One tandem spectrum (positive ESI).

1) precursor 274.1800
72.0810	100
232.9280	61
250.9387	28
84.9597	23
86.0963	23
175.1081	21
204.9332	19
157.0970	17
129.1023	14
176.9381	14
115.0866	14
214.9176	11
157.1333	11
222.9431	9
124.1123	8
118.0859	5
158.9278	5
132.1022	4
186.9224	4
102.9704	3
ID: Fragments with one fitting formula: 124.1123 C8H14N+, 118.0859 C5H12NO2+, 86.0963 C5H12N+, 72.0810 C4H10N+. Retention 1.0 min.

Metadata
Source given for the study: environmental samples
Instrument: Q Exactive
Preparation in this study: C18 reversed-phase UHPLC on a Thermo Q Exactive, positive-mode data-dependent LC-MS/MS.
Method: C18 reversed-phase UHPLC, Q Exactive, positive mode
Project: EMP 500 Metabolomics
